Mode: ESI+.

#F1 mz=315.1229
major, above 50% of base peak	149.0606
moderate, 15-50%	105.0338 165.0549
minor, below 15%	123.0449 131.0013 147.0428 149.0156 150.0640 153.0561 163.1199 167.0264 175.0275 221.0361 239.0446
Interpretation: Likely Diethylene glycol dibenzoate, O=C(OCCOCCOC(=O)c1ccccc1)c1ccccc1 or a close isomer (C18H18O5, [M+H]+). (p = 0.86). Retention time: 2.8 min.
Chance of each structure for C18H18O5 [M+H]+: Diethylene glycol dibenzoate, O=C(OCCOCCOC(=O)c1ccccc1)c1ccccc1 0.41; something else 0.59
Peaks: 165.0549 C9H9O3+; 149.0606 C9H9O2+; 123.0449 C7H7O2+; 105.0338 C7H5O+

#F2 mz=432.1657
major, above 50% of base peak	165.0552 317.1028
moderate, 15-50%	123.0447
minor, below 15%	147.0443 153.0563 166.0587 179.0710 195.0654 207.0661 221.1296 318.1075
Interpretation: Best ion formula, uncertain: C22H26NO8+. (p = 0.81). Retention time: 3.3 min.
Peaks: 317.1028 C17H17O6+; 207.0661 C11H11O4+; 165.0552 C9H9O3+; 153.0563 C8H9O3+; 147.0443 C9H7O2+; 123.0447 C7H7O2+

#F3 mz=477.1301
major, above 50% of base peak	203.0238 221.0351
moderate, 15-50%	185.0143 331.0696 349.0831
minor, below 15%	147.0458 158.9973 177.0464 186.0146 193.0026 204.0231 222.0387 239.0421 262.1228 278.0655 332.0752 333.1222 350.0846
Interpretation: Reads as metal adduct ion. (p = 0.73). Retention time: 1.6 min.

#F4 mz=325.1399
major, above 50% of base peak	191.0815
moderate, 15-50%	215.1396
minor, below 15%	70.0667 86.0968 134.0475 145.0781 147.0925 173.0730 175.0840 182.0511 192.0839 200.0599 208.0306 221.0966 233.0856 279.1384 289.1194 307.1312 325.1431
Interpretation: Best ion formula, uncertain: C15H21N2O6+. The call may need more than this one scan. Retention time: 3.2 min.

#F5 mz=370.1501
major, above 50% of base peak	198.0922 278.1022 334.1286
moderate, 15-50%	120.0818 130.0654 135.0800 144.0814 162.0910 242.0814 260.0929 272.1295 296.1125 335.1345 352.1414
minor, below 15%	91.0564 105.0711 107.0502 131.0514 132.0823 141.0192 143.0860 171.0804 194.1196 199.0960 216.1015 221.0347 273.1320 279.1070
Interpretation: Ion C17H24NO8+, likely [M+H]+ of C17H23NO8; structure open. (p = 0.98). Retention time: 3.3 min.
Chance of each structure for C17H23NO8 [M+H]+: CCOC(=O)C(Cc1ccccc1)NC(=O)C1OC(O)C(O)C(O)C1O (in silico) 0.18; something else 0.82
Peaks: 352.1414 C17H22NO7+ (loss of H2O); 272.1295 C16H18NO3+ (loss of CH6O5); 260.0929 C14H14NO4+; 242.0814 C14H12NO3+; 198.0922 C13H12NO+; 194.1196 C11H16NO2+; 144.0814 C10H10N+; 143.0860 C11H11+; 141.0192 C6H5O4+; 132.0823 C9H10N+; 130.0654 C9H8N+; 120.0818 C8H10N+; 107.0502 C7H7O+; 105.0711 C8H9+

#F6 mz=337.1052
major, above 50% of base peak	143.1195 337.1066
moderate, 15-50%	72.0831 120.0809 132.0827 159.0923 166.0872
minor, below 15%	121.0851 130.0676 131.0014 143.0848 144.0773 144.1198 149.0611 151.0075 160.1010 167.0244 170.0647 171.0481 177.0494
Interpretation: Fragments with one fitting formula: 159.0923 C10H11N2+, 144.0773 C5H10N3O2+, 120.0809 C8H10N+. Commonly read as 159.0923 (tryptophan immonium), 120.0809 (phenylalanine immonium), though other structures fit. Retention time: 3.3 min.

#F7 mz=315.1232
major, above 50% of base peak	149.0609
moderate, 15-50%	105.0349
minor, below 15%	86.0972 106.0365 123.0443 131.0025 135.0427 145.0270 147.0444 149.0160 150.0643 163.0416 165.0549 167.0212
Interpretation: Likely Diethylene glycol dibenzoate, O=C(OCCOCCOC(=O)c1ccccc1)c1ccccc1 (C18H18O5, [M+H]+). This scan alone may not settle the call. (p = 0.77). Retention time: 2.2 min.
Chance of each structure for C18H18O5 [M+H]+: Diethylene glycol dibenzoate, O=C(OCCOCCOC(=O)c1ccccc1)c1ccccc1 0.77; something else 0.23
Peaks: 165.0549 C9H9O3+; 149.0609 C9H9O2+; 147.0444 C9H7O2+; 123.0443 C7H7O2+; 105.0349 C7H5O+ benzoyl

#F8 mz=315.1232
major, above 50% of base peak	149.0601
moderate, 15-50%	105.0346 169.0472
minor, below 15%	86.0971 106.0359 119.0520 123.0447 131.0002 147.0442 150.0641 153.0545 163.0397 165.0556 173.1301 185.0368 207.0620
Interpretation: Likely Diethylene glycol dibenzoate, O=C(OCCOCCOC(=O)c1ccccc1)c1ccccc1 or a close isomer (C18H18O5, [M+H]+). (p = 0.84). Retention time: 1.7 min.
Chance of each structure for C18H18O5 [M+H]+: Diethylene glycol dibenzoate, O=C(OCCOCCOC(=O)c1ccccc1)c1ccccc1 0.40; something else 0.60
Peaks: 165.0556 C9H9O3+; 163.0397 C9H7O3+; 149.0601 C9H9O2+; 147.0442 C9H7O2+; 123.0447 C7H7O2+; 105.0346 C7H5O+

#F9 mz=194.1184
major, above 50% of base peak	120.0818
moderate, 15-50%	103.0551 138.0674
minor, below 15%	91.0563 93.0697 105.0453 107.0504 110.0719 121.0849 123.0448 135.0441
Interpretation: Tentatively Ethyl L-phenylalanate, CCOC(=O)C(N)Cc1ccccc1 (C11H15NO2, [M+H]+). (p = 0.62). Retention time: 3.2 min.
Chance of each structure for C11H15NO2 [M+H]+: Ethyl L-phenylalanate, CCOC(=O)C(N)Cc1ccccc1 0.62; something else 0.38
Peaks: 138.0674 C8H10O2+•; 120.0818 C8H10N+ (loss of C3H6O2); 107.0504 C7H7O+ (loss of C4H9NO); 103.0551 C8H7+ (loss of C3H9NO2); 93.0697 C7H9+

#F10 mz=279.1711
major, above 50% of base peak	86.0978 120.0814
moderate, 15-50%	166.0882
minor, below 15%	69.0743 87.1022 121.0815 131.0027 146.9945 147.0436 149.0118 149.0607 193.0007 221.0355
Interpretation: Tentatively H-Phe-Leu-OH, CC(C)CC(NC(=O)C(N)Cc1ccccc1)C(=O)O or a related isomer (C15H22N2O3, [M+H]+). This scan alone may not settle the call. (p = 0.51). Retention time: 3.3 min.
Peaks: 149.0607 C9H9O2+; 120.0814 C8H10N+; 86.0978 C5H12N+

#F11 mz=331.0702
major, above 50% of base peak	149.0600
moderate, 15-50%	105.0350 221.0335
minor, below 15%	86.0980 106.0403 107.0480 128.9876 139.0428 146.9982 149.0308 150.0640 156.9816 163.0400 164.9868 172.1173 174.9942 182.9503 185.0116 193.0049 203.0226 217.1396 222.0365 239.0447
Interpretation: Reads as calcium adduct ion (CaC12H19O8+). (p = 0.59). Retention time: 1.5 min.

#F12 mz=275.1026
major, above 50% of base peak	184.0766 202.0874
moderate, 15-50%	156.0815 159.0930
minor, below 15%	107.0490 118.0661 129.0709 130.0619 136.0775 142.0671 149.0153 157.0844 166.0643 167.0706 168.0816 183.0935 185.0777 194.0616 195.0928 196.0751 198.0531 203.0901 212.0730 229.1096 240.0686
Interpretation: Candidate ion formulas, none certain: C14H15N2O4+ (score 0.31, explains 76%). Fragments with one fitting formula: 159.0930 C10H11N2+, 156.0815 C11H10N+, 118.0661 C8H8N+. Commonly read as 159.0930 (tryptophan immonium), though other structures fit. Retention time: 3.1 min.

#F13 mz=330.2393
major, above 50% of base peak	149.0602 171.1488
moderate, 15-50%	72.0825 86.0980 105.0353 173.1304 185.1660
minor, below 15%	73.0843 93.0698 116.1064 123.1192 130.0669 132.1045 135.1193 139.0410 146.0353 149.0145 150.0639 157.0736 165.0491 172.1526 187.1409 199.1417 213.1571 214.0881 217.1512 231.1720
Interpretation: Ion C16H32N3O4+, likely [M+H]+ of C16H31N3O4; structure open. This scan alone may not settle the call. (p = 0.90). Retention time: 3.3 min.
Chance of each structure for C16H31N3O4 [M+H]+: Val-Val-Ile, CCC(C)C(NC(=O)C(NC(=O)C(N)C(C)C)C(C)C)C(=O)O 0.06; Val-Val-Leu, CC(C)CC(NC(=O)C(NC(=O)C(N)C(C)C)C(C)C)C(=O)O 0.04; something else 0.90
Peaks: 231.1720 C11H23N2O3+ (loss of C5H9NO); 185.1660 C10H21N2O+; 173.1304 C8H17N2O2+; 149.0602 C9H9O2+

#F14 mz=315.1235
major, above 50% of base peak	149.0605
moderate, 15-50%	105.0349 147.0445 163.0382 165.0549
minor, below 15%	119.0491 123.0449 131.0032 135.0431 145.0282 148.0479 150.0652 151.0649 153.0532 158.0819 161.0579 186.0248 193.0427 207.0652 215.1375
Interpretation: Ion C18H19O5+, likely [M+H]+ of C18H18O5; structure open. This scan alone may not settle the call. (p = 0.79). Retention time: 1.2 min.
Chance of each structure for C18H18O5 [M+H]+: Diethylene glycol dibenzoate, O=C(OCCOCCOC(=O)c1ccccc1)c1ccccc1 0.23; something else 0.77
Peaks: 165.0549 C9H9O3+; 149.0605 C9H9O2+; 147.0445 C9H7O2+; 123.0449 C7H7O2+; 119.0491 C8H7O+; 105.0349 C7H5O+

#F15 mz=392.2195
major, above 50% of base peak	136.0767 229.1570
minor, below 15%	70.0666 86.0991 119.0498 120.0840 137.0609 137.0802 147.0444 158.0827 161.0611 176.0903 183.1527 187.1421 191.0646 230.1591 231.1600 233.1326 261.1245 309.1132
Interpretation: Tentatively Tyr-Pro-Ile, CCC(C)C(NC(=O)C1CCCN1C(=O)C(N)Cc1ccc(O)cc1)C(=O)O or a related isomer (C20H29N3O5, [M+H]+). (p = 0.52). Retention time: 3.4 min.
Chance of each structure for C20H29N3O5 [M+H]+: Tyr-Pro-Ile, CCC(C)C(NC(=O)C1CCCN1C(=O)C(N)Cc1ccc(O)cc1)C(=O)O 0.11; something else 0.89
Peaks: 261.1245 C14H17N2O3+; 233.1326 C18H17+; 229.1570 C11H21N2O3+; 161.0611 C10H9O2+; 158.0827 C7H12NO3+; 147.0444 C9H7O2+; 137.0609 C8H9O2+; 136.0767 C8H10NO+; 119.0498 C8H7O+

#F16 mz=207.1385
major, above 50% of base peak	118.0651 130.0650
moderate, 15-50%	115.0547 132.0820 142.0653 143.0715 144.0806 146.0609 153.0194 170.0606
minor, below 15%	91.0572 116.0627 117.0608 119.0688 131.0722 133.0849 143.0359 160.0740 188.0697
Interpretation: Fragments with one fitting formula: 132.0820 C9H10N+. Retention time: 3.2 min.

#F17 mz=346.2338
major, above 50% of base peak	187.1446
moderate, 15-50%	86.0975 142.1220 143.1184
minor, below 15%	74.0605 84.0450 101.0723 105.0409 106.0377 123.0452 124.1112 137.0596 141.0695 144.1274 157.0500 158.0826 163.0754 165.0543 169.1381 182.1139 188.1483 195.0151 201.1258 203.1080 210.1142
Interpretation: Tentatively Thr-Leu-Ile, CCC(C)C(NC(=O)C(CC(C)C)NC(=O)C(N)C(C)O)C(=O)O or a related isomer (C16H31N3O5, [M+H]+). (p = 0.50). Retention time: 3.4 min.
Chance of each structure for C16H31N3O5 [M+H]+: Thr-Ile-Leu, CCC(C)C(NC(=O)C(N)C(C)O)C(=O)NC(CC(C)C)C(=O)O 0.10; Thr-Ile-Ile, CCC(C)C(NC(=O)C(NC(=O)C(N)C(C)O)C(C)CC)C(=O)O 0.08; Thr-Leu-Ile, CCC(C)C(NC(=O)C(CC(C)C)NC(=O)C(N)C(C)O)C(=O)O 0.05; Thr-Leu-Leu, CC(C)CC(NC(=O)C(CC(C)C)NC(=O)C(N)C(C)O)C(=O)O 0.04; something else 0.73
Peaks: 187.1446 C9H19N2O2+; 163.0754 C10H11O2+; 158.0826 C7H12NO3+; 143.1184 C7H15N2O+; 101.0723 C4H9N2O+; 86.0975 C5H12N+; 84.0450 C4H6NO+

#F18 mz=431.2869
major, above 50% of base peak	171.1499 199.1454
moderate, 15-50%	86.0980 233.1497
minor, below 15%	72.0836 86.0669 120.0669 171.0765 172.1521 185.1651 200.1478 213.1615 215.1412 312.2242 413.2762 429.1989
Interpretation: Ion C20H39N4O6+, likely [M+H]+ of C20H38N4O6; structure open. (p = 0.99). Retention time: 2.9 min.
Chance of each structure for C20H38N4O6 [M+H]+: CC(C)CC(NC(=O)C(NC(=O)C(N)C(C)C)C(C)C)C(=O)NC(C(=O)O)C(C)O (in silico) 0.08; CCC(C)C(NC(=O)C(NC(=O)C(N)C(C)C)C(C)C)C(=O)NC(C(=O)O)C(C)O (in silico) 0.05; something else 0.87
Peaks: 413.2762 C20H37N4O5+ (loss of H2O); 233.1497 C10H21N2O4+; 215.1412 C10H19N2O3+; 213.1615 C11H21N2O2+; 199.1454 C10H19N2O2+; 185.1651 C10H21N2O+; 171.1499 C9H19N2O+; 171.0765 C7H11N2O3+; 120.0669 C4H10NO3+

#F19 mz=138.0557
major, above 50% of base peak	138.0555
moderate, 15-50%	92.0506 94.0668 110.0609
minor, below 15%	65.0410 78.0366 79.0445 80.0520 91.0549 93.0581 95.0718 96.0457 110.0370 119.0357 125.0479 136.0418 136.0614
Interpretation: The ion is C7H8NO2+. (p = 1.00). Retention time: 0.3 min.
Peaks: 138.0555 precursor; 110.0609 C6H8NO+ (loss of CO); 96.0457 C5H6NO+ (loss of C2H2O); 93.0581 C6H7N+•; 92.0506 C6H6N+ (loss of CH2O2)

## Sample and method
Source given for the study: food fermentation metagenome
Instrument: maXis
Preparation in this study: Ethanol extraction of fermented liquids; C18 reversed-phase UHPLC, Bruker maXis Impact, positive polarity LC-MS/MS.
Extract: ethanol
Method: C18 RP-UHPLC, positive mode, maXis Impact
Dataset: GFOP - Food - Plate3 fermentedLQ
